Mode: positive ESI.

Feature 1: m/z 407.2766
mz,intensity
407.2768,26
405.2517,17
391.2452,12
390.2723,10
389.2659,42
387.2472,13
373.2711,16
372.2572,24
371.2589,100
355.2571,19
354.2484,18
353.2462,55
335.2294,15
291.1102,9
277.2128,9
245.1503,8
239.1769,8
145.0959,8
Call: Ion formula C24H39O5+; adduct and structure open. Eluted at 304 s.

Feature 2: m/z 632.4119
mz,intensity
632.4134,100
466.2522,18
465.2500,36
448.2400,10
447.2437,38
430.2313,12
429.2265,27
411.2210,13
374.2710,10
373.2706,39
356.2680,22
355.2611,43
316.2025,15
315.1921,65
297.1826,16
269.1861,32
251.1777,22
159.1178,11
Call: Best ion formula, uncertain: C36H58NO8+. A better scan would help confirm this. Eluted at 306 s.
Annotated peaks: m/z 632.4134 precursor | m/z 429.2265 C25H33O6+ | m/z 373.2706 C24H37O3+ | m/z 355.2611 C24H35O2+ | m/z 316.2025 C23H26N+ | m/z 315.1921 C20H27O3+ | m/z 297.1826 C20H25O2+ | m/z 269.1861 C19H25O+ | m/z 251.1777 C19H23+

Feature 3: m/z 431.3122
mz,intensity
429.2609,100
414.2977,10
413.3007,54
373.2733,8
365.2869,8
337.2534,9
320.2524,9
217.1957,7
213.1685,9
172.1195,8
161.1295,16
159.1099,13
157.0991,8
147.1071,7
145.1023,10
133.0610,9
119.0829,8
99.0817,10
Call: Ion formula C27H43O4+; adduct and structure open. A better scan would help confirm this. Eluted at 312 s.

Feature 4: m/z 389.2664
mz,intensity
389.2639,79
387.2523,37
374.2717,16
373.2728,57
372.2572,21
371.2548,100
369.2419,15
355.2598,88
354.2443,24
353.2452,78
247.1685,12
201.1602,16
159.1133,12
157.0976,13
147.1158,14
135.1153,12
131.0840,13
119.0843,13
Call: Ion formula C24H37O4+; adduct and structure open. Possibly formed in the source. Eluted at 322 s.

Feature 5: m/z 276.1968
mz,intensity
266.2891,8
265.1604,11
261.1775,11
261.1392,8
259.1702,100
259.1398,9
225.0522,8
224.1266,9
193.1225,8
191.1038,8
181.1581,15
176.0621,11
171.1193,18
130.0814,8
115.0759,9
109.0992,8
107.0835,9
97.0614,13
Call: Mass differences fit NH3 to 259.1702. Ranked ion formulas (unconfirmed): C14H30NO2S+, score 0.41. Eluted at 322 s.

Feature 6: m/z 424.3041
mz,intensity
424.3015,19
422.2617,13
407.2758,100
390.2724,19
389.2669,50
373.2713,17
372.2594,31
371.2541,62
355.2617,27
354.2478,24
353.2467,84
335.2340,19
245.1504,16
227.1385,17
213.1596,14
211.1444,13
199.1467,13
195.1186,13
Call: Likely 3-alpha-7-beta-12-keto, CC(CCC(=O)O)C1CCC2C3C(O)CC4CC(O)CCC4(C)C3CC(=O)C12C or a close isomer (C24H38O5, [M+NH4]+). Eluted at 311 s.
Candidates for C24H38O5 [M+NH4]+, with the chance of each: 3-alpha-7-beta-12-keto, CC(CCC(=O)O)C1CCC2C3C(O)CC4CC(O)CCC4(C)C3CC(=O)C12C: 0.47 | 3alpha,12beta-Dihydroxy-11-oxo-5beta-cholan-24-oic Acid, CC(CCC(=O)O)C1CCC2C3CCC4CC(O)CCC4(C)C3C(=O)C(O)C12C: 0.03 | something else: 0.50
Annotated peaks: m/z 424.3015 precursor | m/z 407.2758 C24H39O5+ | m/z 389.2669 C24H37O4+ | m/z 371.2541 C24H35O3+ | m/z 353.2467 C24H33O2+ | m/z 335.2340 C24H31O+ | m/z 213.1596 C16H21+ | m/z 211.1444 C16H19+ | m/z 199.1467 C15H19+

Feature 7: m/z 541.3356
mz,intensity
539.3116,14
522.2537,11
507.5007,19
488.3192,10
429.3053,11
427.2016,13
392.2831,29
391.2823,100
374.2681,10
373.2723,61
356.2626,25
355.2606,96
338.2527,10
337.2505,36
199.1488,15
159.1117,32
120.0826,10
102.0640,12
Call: Best ion formula, uncertain: C29H49O9+. Some main peaks are unassigned, so the spectrum may be mixed. Eluted at 293 s.

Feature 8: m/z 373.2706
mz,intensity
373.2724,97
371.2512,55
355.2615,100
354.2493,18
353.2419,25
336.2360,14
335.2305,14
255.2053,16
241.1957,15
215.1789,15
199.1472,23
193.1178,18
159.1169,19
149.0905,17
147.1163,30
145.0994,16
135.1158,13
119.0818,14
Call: Best ion formula, uncertain: C24H37O3+. Eluted at 298 s.
Annotated peaks: m/z 373.2724 precursor | m/z 355.2615 C24H35O2+ | m/z 215.1789 C16H23+ | m/z 199.1472 C15H19+ | m/z 159.1169 C12H15+ | m/z 147.1163 C11H15+ | m/z 145.0994 C11H13+ | m/z 135.1158 C10H15+

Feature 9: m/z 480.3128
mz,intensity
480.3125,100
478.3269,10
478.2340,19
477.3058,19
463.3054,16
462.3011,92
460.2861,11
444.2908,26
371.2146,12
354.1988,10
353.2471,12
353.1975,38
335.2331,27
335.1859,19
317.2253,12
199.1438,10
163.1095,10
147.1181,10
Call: Best ion formula, uncertain: C27H46NO4S+. A better scan would help confirm this. Eluted at 327 s.
Candidates for C27H45NO4S [M+H]+, with the chance of each: CSCCNC(=O)CCC(C)C1CCC2C3C(=O)CC4CC(O)CCC4(C)C3CC(O)C12C: 0.31 | something else: 0.69
Annotated peaks: m/z 480.3125 precursor | m/z 462.3011 C27H44NO3S+ | m/z 444.2908 C27H42NO2S+ | m/z 335.2331 C24H31O+ | m/z 163.1095 C11H15O+ | m/z 147.1181 C8H19S+

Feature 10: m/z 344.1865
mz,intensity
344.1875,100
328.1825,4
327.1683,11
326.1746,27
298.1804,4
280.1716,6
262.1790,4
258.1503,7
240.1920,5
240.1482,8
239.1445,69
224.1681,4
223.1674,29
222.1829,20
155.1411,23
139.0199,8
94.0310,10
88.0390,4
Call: Likely formula C17H29NO4S ([M+H]+, ion C17H30NO4S+). Eluted at 325 s.
Annotated peaks: m/z 344.1875 precursor | m/z 326.1746 C17H28NO3S+ | m/z 298.1804 C16H28NO2S+ | m/z 280.1716 C16H26NOS+ | m/z 258.1503 C13H24NO2S+ | m/z 240.1920 C14H26NO2+ | m/z 239.1445 C14H23OS+ | m/z 223.1674 C14H23O2+ | m/z 222.1829 C14H24NO+ | m/z 155.1411 C10H19O+ | m/z 139.0199 C7H7OS+ | m/z 94.0310 C2H8NOS+ | m/z 88.0390 C3H6NO2+

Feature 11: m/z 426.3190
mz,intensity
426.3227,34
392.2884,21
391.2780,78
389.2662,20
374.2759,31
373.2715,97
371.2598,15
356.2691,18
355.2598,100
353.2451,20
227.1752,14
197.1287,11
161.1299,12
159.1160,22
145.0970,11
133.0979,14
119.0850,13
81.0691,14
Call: Likely cholic acid, CC(CCC(=O)O)C1CCC2C3C(O)CC4CC(O)CCC4(C)C3CC(O)C12C or a close isomer (C24H40O5, [M+NH4]+). Likely class: Steroids and steroid derivatives. Eluted at 316 s.
Candidates for C24H40O5 [M+NH4]+, with the chance of each: cholic acid, CC(CCC(=O)O)C1CCC2C3C(O)CC4CC(O)CCC4(C)C3CC(O)C12C: 0.28 | 3alpha,11beta,12beta-Trihydroxy-5beta-cholan-24-oic Acid, CC(CCC(=O)O)C1CCC2C3CCC4CC(O)CCC4(C)C3C(O)C(O)C12C: 0.09 | Muricholic acid, CC(CCC(=O)O)C1CCC2C3C(O)C(O)C4CC(O)CCC4(C)C3CCC12C: 0.08 | 1,3,12-Trihydroxycholan-24-oic acid, CC(CCC(=O)O)C1CCC2C3CCC4CC(O)CC(O)C4(C)C3CC(O)C12C: 0.08 | 6a,12a-Dihydroxylithocholic acid, CC(CCC(=O)O)C1CCC2C3CC(O)C4CC(O)CCC4(C)C3CC(O)C12C: 0.06 | something else: 0.41
Annotated peaks: m/z 391.2780 C24H39O4+ | m/z 373.2715 C24H37O3+ | m/z 355.2598 C24H35O2+ | m/z 227.1752 C17H23+ | m/z 197.1287 C15H17+ | m/z 161.1299 C12H17+ | m/z 159.1160 C12H15+ | m/z 119.0850 C9H11+ | m/z 81.0691 C6H9+

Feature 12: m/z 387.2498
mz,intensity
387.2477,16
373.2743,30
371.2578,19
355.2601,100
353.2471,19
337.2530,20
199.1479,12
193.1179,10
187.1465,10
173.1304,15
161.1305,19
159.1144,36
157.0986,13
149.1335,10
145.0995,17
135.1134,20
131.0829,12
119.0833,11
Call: Best ion formula, uncertain: C24H35O4+. Eluted at 299 s.

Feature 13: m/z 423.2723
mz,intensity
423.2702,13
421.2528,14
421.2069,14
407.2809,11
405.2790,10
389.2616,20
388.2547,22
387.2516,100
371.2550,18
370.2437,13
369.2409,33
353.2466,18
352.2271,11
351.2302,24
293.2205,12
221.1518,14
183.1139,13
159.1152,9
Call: Likely formula C24H38O6 ([M+H]+, ion C24H39O6+). Eluted at 298 s.
Candidates for C24H38O6 [M+H]+, with the chance of each: CC(CCC(=O)O)C1CCC2C3C(O)CC4CC(O)CCC4(C)C3C(=O)C(O)C12C: 0.07 | CC(CCC(=O)O)C1CCC2C3C(=O)C(O)C4CC(O)CCC4(C)C3CC(O)C12C: 0.07 | something else: 0.86
Annotated peaks: m/z 423.2702 precursor | m/z 387.2516 C24H35O4+ | m/z 369.2409 C24H33O3+ | m/z 351.2302 C24H31O2+ | m/z 221.1518 C14H21O2+ | m/z 183.1139 C14H15+ | m/z 159.1152 C12H15+

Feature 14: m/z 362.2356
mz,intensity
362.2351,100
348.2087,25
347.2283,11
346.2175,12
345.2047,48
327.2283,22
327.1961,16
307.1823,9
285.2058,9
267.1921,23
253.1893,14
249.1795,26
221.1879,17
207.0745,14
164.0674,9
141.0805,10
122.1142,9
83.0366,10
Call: Mass differences fit NH3 to 345.2047, H2O + NH3 to 327.1961. Eluted at 299 s.

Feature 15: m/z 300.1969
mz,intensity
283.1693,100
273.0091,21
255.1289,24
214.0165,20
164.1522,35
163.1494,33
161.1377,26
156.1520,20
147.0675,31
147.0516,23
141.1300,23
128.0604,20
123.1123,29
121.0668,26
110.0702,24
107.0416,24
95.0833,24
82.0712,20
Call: Best ion formula, uncertain: C16H30NO2S+. A better scan would help confirm this. Eluted at 326 s.

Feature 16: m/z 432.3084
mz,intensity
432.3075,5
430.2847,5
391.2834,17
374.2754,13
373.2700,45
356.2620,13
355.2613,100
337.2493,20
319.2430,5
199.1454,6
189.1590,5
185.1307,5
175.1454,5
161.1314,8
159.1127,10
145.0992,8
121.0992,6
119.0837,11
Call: Ion formula C26H42NO4+; adduct and structure open. A better scan would help confirm this. Eluted at 295 s.
Annotated peaks: m/z 432.3075 precursor | m/z 391.2834 C24H39O4+ | m/z 373.2700 C24H37O3+ | m/z 355.2613 C24H35O2+ | m/z 337.2493 C24H33O+ | m/z 199.1454 C15H19+ | m/z 185.1307 C14H17+ | m/z 175.1454 C13H19+ | m/z 161.1314 C12H17+ | m/z 145.0992 C11H13+ | m/z 121.0992 C9H13+ | m/z 119.0837 C9H11+

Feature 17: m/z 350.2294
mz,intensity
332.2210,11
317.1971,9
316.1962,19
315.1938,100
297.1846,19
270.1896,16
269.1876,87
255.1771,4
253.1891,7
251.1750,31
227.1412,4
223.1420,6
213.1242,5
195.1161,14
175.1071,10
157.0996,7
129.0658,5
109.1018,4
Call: [M+NH4]+ of C20H28O4; a weak lead is CC(C)(O)c1ccc2c(c1)C(O)CC1C(C)(C(=O)O)CCCC21C or something close to it. Eluted at 307 s.
Candidates for C20H28O4 [M+NH4]+, with the chance of each: CC(C)(O)c1ccc2c(c1)C(O)CC1C(C)(C(=O)O)CCCC21C: 0.27 | CC(CO)c1ccc2c(c1)C(O)CC1C(C)(C(=O)O)CCCC21C: 0.12 | 1beta,7beta-Dihydroxydehydroabietic acid, CC(C)c1ccc2c(c1)C(O)CC1C(C)(C(=O)O)CCC(O)C21C: 0.05 | CC(C)(O)c1ccc2c(c1)CCC1C(C)(C(=O)O)CCC(O)C21C: 0.03 | CC(O)(CO)c1ccc2c(c1)CCC1C(C)(C(=O)O)CCCC21C: 0.03 | something else: 0.50
Annotated peaks: m/z 332.2210 C20H30NO3+ | m/z 315.1938 C20H27O3+ | m/z 297.1846 C20H25O2+ | m/z 269.1876 C19H25O+ | m/z 251.1750 C19H23+ | m/z 157.0996 C12H13+

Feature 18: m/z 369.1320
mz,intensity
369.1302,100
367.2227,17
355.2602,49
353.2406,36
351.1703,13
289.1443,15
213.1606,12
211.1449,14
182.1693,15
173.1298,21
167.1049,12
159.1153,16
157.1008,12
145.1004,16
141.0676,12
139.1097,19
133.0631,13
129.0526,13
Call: Best ion formula, uncertain: C16H26NaO6S+. Another ion of the same compound would help confirm this. Eluted at 294 s.

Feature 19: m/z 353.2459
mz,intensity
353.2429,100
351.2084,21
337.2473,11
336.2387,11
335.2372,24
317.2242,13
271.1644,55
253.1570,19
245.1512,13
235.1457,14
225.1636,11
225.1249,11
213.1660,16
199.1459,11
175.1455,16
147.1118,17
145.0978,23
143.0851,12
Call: Best ion formula, uncertain: C24H33O2+. Possibly formed in the source. Eluted at 310 s.
Annotated peaks: m/z 353.2429 precursor | m/z 317.2242 C24H29+ | m/z 271.1644 C18H23O2+ | m/z 253.1570 C18H21O+ | m/z 245.1512 C16H21O2+ | m/z 235.1457 C18H19+ | m/z 225.1636 C17H21+ | m/z 225.1249 C16H17O+ | m/z 199.1459 C15H19+ | m/z 175.1455 C13H19+ | m/z 143.0851 C11H11+

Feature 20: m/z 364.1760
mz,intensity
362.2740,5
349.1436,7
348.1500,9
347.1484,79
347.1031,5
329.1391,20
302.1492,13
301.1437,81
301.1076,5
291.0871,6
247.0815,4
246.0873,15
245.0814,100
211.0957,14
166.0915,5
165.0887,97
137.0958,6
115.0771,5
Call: Likely formula C16H26O6S ([M+NH4]+, ion C16H30NO6S+). Eluted at 292 s.
Annotated peaks: m/z 347.1484 C16H27O6S+ | m/z 329.1391 C16H25O5S+ | m/z 301.1437 C15H25O4S+ | m/z 301.1076 C14H21O5S+ | m/z 291.0871 C12H19O6S+ | m/z 245.0814 C11H17O4S+ | m/z 165.0887 C10H13O2+ | m/z 137.0958 C9H13O+

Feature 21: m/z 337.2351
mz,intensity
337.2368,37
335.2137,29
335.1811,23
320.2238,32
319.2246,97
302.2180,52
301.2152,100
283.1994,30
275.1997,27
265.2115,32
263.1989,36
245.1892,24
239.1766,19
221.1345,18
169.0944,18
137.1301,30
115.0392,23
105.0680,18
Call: Likely formula C20H32O4 ([M+H]+, ion C20H33O4+). Eluted at 293 s.
Annotated peaks: m/z 337.2368 precursor | m/z 319.2246 C20H31O3+ | m/z 301.2152 C20H29O2+ | m/z 275.1997 C18H27O2+ | m/z 265.2115 C17H29O2+ | m/z 263.1989 C17H27O2+ | m/z 245.1892 C17H25O+ | m/z 239.1766 C18H23+ | m/z 137.1301 C10H17+ | m/z 115.0392 C5H7O3+ | m/z 105.0680 C8H9+

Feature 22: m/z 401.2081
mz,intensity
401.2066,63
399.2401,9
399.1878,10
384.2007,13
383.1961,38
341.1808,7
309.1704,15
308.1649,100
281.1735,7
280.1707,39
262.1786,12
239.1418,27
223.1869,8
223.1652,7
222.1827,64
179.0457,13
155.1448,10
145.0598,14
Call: Likely formula C19H32N2O5S ([M+H]+, ion C19H33N2O5S+). Eluted at 320 s.
Annotated peaks: m/z 401.2066 precursor | m/z 383.1961 C19H31N2O4S+ | m/z 308.1649 C17H26NO2S+ | m/z 280.1707 C16H26NOS+ | m/z 222.1827 C14H24NO+ | m/z 145.0598 C5H9N2O3+

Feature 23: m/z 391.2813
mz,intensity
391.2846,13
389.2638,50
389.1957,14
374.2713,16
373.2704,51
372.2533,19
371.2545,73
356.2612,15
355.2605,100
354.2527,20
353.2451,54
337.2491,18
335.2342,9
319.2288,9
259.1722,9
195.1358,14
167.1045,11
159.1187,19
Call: Ion formula C24H39O4+; adduct and structure open. Eluted at 296 s.

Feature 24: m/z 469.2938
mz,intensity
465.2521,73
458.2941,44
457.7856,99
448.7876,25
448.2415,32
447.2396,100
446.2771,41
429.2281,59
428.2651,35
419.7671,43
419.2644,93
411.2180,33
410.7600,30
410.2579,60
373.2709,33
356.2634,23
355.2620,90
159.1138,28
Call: Best ion formula, uncertain: C29H41O5+. Another ion of the same compound would help confirm this. Some main peaks are unassigned, so the spectrum may be mixed. Eluted at 300 s.

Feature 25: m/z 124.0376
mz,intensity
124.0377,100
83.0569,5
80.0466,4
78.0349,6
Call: Best ion formula, uncertain: C6H6NO2+. A better scan would help confirm this. Eluted at 324 s.

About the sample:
Organism: Mus musculus
MS platform: maXis
Preparation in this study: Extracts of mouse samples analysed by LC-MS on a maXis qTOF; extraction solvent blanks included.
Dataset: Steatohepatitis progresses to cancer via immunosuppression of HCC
